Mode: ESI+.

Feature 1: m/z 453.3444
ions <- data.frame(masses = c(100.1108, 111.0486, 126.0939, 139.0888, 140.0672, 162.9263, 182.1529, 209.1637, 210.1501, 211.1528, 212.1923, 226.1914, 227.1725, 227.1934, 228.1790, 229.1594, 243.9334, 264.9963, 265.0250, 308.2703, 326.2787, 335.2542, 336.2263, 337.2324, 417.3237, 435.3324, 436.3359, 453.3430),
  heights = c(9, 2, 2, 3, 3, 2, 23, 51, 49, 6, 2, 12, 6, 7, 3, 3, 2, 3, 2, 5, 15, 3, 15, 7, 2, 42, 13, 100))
Tentative composition C24H45N4O4+. A better scan would help confirm this. RT 200 s.
Annotated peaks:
- 209.1637 C12H21N2O+
- 226.1914 C12H24N3O+
- 229.1594 C16H21O+
- 308.2703 C18H34N3O+
- 326.2787 C18H36N3O2+
- 417.3237 C24H41N4O2+ (2 H2O lost)
- 435.3324 C24H43N4O3+ (H2O lost)
- 453.3430 C24H45N4O4+ precursor

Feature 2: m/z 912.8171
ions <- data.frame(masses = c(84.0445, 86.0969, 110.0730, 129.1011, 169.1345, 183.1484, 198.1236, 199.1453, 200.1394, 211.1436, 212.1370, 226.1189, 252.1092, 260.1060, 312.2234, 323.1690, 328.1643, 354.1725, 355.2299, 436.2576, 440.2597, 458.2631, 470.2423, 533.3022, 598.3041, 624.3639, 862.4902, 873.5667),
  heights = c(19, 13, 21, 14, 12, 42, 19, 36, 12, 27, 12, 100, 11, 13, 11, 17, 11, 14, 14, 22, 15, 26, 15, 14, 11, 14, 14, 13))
Fragments with one fitting formula: 86.0969 C5H12N+, 84.0445 C4H6NO+. No formula scored well. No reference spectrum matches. RT 293 s.

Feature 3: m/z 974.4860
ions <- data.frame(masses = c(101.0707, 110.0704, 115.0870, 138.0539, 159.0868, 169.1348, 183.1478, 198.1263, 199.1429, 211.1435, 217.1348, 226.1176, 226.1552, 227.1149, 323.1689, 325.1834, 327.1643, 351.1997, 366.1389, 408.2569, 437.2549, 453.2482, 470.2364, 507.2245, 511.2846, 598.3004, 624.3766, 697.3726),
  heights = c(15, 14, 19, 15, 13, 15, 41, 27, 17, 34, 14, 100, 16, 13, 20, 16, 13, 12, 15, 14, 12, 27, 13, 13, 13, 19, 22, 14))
Fragments with one fitting formula: 115.0870 C5H11N2O+, 110.0704 C5H8N3+, 101.0707 C4H9N2O+. No formula scored well. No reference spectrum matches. RT 302 s.

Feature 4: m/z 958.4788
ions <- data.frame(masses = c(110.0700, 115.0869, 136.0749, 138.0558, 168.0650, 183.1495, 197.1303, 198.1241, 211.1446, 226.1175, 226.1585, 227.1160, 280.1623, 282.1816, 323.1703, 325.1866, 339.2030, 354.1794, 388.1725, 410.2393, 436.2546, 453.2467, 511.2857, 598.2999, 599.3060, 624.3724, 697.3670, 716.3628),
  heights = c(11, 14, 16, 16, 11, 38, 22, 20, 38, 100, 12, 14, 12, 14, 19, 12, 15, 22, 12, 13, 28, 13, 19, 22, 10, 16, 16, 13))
Fragments with one fitting formula: 138.0558 C7H8NO2+, 115.0869 C5H11N2O+. No formula scored well. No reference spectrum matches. RT 304 s.

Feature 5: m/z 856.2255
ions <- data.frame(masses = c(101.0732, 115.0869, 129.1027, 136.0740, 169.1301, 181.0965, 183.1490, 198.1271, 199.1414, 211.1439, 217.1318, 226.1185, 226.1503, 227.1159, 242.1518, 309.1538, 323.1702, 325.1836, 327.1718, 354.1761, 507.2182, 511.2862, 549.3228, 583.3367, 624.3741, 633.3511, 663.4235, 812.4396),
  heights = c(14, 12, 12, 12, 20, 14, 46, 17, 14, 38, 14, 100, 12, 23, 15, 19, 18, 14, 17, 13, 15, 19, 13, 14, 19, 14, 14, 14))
Fragments with one fitting formula: 129.1027 C6H13N2O+, 115.0869 C5H11N2O+. No formula scored well. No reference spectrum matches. RT 315 s.

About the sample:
Sample origin: Homo sapiens
Instrument: maXis
Clinical group: healthy
Extract: methanol-water (4:1)
Material: breast milk
Method: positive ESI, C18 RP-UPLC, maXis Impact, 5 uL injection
